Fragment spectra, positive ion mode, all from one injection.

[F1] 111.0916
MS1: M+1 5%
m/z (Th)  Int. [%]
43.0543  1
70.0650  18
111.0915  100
Composition C6H11N2+; not identified further. This scan alone may not settle the call. Eluted at 17.7 min. Collision energy 50.
Peaks:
111.0915 C6H11N2+ precursor
70.0650 C4H8N+ loss of C2H3N
43.0543 C3H7+ loss of C3H4N2

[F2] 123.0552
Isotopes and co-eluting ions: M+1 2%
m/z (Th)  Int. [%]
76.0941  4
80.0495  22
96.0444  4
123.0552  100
[M+H]+ of C6H6N2O; best candidate, uncertain: Nicotinamide, NC(=O)c1cccnc1. Eluted at 17.7 min. Collision energy 50.
Peaks:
123.0552 C6H7N2O+ precursor
96.0444 C5H6NO+ loss of HCN
80.0495 C5H6N+ loss of HNCO
Possible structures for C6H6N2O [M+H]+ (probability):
Nicotinamide, NC(=O)c1cccnc1, p=0.59
Isonicotinamide, NC(=O)c1ccncc1, p=0.12
other, p=0.29

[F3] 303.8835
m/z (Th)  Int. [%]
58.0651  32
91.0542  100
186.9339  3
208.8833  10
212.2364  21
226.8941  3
Fragments with one fitting formula: 91.0542 C7H7+, 58.0651 C3H8N+. Commonly read as 91.0542 (benzyl or tropylium), though other structures fit. Formula: undetermined. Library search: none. The spectrum may be mixed. Eluted at 17.7 min. Collision energy 50.

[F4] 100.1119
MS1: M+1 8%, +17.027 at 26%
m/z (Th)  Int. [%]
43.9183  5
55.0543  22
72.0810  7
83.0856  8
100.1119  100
Likely formula C6H13N ([M+H]+, ion C6H14N+). Class: Organonitrogen compounds. Eluted at 17.7 min. Collision energy 50.
Peaks:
100.1119 C6H14N+ precursor
83.0856 C6H11+ loss of NH3
72.0810 C4H10N+ loss of C2H4
55.0543 C4H7+ loss of C2H7N
Possible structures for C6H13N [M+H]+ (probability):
Cyclohexylamine, NC1CCCCC1, p=0.12
2,2,3,3-tetramethylaziridine, CC1(C)NC1(C)C, p=0.04
other, p=0.84

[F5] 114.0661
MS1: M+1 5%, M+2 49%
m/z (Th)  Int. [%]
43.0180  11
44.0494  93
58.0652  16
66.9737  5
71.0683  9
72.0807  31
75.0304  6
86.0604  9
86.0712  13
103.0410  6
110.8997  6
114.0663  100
[M+H]+ of C4H7N3O, probably Creatinine, CN1CC(=O)NC1=N. Eluted at 17.7 min. Collision energy 50.
Peaks:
114.0663 C4H8N3O+ precursor
86.0712 C3H8N3+ loss of CO
58.0652 C3H8N+ loss of CN2O
44.0494 C2H6N+ loss of C2H2N2O
43.0180 C2H3O+ loss of C2H5N3
Possible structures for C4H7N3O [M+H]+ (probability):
Creatinine, CN1CC(=O)NC1=N, p=0.86
other, p=0.14

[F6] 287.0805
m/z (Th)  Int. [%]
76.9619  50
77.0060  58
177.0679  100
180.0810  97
Best ion formula, uncertain: C9H21O6P2+. This scan alone may not settle the call. Eluted at 17.7 min. Collision energy 50.

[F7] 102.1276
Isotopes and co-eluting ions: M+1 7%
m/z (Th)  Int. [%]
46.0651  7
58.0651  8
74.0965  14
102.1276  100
[M+H]+ of C6H15N, probably Triethylamine, CCN(CC)CC. Class: Organonitrogen compounds. Eluted at 17.7 min. Collision energy 50.
Peaks:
102.1276 C6H16N+ precursor
74.0965 C4H12N+ loss of C2H4
58.0651 C3H8N+ loss of C3H8
46.0651 C2H8N+ loss of C4H8
Possible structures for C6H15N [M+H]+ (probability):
Triethylamine, CCN(CC)CC, p=0.71
other, p=0.29

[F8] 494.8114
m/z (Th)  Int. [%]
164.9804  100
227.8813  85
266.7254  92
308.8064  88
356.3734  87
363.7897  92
Reads as inorganic or metal-containing ion. Eluted at 17.7 min. Collision energy 50.

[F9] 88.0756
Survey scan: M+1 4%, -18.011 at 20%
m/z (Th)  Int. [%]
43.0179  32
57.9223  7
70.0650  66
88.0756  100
Likely formula C4H9NO ([M+H]+, ion C4H10NO+). Eluted at 17.8 min. Collision energy 50.
Peaks:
88.0756 C4H10NO+ precursor
70.0650 C4H8N+ loss of H2O
43.0179 C2H3O+ loss of C2H7N
Possible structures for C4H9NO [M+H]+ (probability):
3-aminobut-3-en-2-ol, C=C(N)C(C)O, p=0.10
2-(1-Aziridinyl)ethanol, OCCN1CC1, p=0.05
(1-methylaziridin-2-yl)methanol, CN1CC1CO, p=0.03
other, p=0.82

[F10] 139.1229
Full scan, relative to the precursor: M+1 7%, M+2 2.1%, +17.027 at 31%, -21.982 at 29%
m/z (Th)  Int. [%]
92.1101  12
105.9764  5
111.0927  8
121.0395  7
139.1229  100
Composition C8H15N2+; not identified further. This scan alone may not settle the call. Eluted at 17.8 min. Collision energy 50.

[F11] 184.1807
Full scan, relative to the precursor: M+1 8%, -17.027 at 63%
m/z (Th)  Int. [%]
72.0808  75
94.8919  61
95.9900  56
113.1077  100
Likely formula C10H21N3 ([M+H]+, ion C10H22N3+). Eluted at 17.8 min. Collision energy 50.
Peaks:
113.1077 C6H13N2+ loss of C4H9N
72.0808 C4H10N+

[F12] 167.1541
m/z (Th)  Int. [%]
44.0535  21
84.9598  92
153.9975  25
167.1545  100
Best ion formula, uncertain: C10H19N2+. Much of the strong signal is not assigned to this ion. The spectrum may be mixed. Eluted at 17.8 min. Collision energy 50.

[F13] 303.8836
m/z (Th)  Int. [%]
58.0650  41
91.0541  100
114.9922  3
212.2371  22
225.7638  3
Fragments with one fitting formula: 91.0541 C7H7+, 58.0650 C3H8N+. Commonly read as 91.0541 (benzyl or tropylium), though other structures fit. Formula: undetermined. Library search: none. The spectrum may be mixed. Eluted at 17.8 min. Collision energy 50.

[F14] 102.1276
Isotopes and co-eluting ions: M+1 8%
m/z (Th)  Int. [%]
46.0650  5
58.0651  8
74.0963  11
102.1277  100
[M+H]+ of C6H15N, probably Triethylamine, CCN(CC)CC. Class: Organonitrogen compounds. Eluted at 17.8 min. Collision energy 50.
Peaks:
102.1277 C6H16N+ precursor
74.0963 C4H12N+ loss of C2H4
58.0651 C3H8N+ loss of C3H8
46.0650 C2H8N+ loss of C4H8
Possible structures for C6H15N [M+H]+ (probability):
Triethylamine, CCN(CC)CC, p=0.71
other, p=0.29

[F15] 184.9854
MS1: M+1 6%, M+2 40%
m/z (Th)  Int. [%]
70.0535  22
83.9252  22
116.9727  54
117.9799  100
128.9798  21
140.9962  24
Reads as inorganic or metal-containing ion. Eluted at 17.8 min. Collision energy 50.

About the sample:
Sample origin: Homo sapiens (uninfected)
Mass spectrometer: Thermo Orbitrap Exploris 240
Run details: time: 8 h; treatment: vehicle (DMSO); material: red blood cells; health: uninfected; chromatography: HILIC; Atlantis Premier BEH Z-HILIC (100 x 2.1mm, 1.7um)
Study: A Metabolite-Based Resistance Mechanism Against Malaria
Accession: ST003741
